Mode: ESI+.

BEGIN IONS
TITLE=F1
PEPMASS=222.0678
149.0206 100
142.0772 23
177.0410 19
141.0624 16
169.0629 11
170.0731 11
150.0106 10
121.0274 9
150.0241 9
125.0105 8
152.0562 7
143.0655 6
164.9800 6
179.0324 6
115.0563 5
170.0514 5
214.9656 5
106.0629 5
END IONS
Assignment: The ion is C12H13ClNO+. This scan alone may not settle the call. Some main peaks are unassigned, so the spectrum may be mixed. Observed at 0.1 min.

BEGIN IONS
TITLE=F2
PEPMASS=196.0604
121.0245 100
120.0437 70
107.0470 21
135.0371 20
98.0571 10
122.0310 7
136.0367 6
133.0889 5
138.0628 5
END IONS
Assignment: The ion is C9H10NO4+. This scan alone may not settle the call. Some main peaks are unassigned, so the spectrum may be mixed. Observed at 0.8 min.

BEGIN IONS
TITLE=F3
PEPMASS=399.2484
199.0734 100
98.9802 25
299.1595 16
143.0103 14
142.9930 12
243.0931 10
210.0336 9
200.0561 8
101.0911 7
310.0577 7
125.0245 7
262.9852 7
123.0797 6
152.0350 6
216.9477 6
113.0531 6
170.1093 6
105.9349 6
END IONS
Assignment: Tentative composition C18H40O7P+. Observed at 1.9 min.

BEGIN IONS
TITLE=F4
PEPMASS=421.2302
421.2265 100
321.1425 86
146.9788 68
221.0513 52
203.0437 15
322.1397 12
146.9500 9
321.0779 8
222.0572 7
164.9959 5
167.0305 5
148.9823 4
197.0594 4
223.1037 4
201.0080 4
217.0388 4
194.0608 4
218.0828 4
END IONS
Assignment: Likely formula C18H39O7P ([M+Na]+, ion C18H39NaO7P+). Observed at 2.1 min.

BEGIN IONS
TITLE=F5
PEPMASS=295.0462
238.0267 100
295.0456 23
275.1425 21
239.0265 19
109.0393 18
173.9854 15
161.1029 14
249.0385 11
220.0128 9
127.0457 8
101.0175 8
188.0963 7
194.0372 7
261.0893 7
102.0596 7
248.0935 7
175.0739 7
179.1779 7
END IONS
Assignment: Tentative composition C13H12ClN2O4+. Confidence 0.53. Observed at 2.3 min.
Structure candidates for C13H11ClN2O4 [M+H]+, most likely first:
  Cc1nc(C(=O)NCC(=O)O)c(O)c2ccc(Cl)cc12 20%
  none of these 80%
Assigned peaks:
  m/z 109.0393 C5H5N2O+
  m/z 175.0739 C11H11O2+
  m/z 220.0128 C11H7ClNO2+ (loss of C2H5NO2)
  m/z 238.0267 C11H9ClNO3+ (loss of C2H3NO)
  m/z 295.0456 precursor

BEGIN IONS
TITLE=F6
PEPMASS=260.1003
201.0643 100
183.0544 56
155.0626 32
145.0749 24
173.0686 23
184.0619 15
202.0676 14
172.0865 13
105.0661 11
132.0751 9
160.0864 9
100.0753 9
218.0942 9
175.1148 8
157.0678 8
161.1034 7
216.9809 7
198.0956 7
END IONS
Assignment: Likely formula C13H13N3O3 ([M+H]+, ion C13H14N3O3+). This scan alone may not settle the call. Confidence 0.74. Observed at 2.4 min.
Structure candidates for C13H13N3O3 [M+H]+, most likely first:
  2-acetamido-3-quinoxalin-2-ylpropanoic acid, CC(=O)NC(Cc1cnc2ccccc2n1)C(=O)O 7%
  CC(=O)NC(Cc1ncnc2ccccc12)C(=O)O (in silico) 3%
  none of these 90%
Assigned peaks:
  m/z 100.0753 C5H10NO+
  m/z 105.0661 C3H9N2O2+
  m/z 145.0749 C9H9N2+
  m/z 160.0864 C9H10N3+
  m/z 172.0865 C10H10N3+ (loss of C3H4O3)
  m/z 173.0686 C10H9N2O+ (loss of C3H5NO2)
  m/z 183.0544 C11H7N2O+ (loss of C2H7NO2)
  m/z 201.0643 C11H9N2O2+ (loss of C2H5NO)

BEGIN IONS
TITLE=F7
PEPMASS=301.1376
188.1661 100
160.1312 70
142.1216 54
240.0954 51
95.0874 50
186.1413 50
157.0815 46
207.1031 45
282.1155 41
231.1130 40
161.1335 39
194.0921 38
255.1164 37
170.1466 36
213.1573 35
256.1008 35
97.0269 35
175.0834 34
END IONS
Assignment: No formula scored well. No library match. Observed at 2.7 min.

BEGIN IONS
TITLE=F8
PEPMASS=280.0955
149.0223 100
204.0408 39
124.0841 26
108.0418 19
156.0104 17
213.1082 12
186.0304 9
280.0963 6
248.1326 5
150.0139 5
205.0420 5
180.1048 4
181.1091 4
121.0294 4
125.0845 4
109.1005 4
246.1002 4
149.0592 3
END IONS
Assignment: Tentative composition C17H14NO3+. Some main peaks are unassigned, so the spectrum may be mixed. Observed at 2.8 min.

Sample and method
Source given for the study: animalia
Acquired on: maXis
Preparation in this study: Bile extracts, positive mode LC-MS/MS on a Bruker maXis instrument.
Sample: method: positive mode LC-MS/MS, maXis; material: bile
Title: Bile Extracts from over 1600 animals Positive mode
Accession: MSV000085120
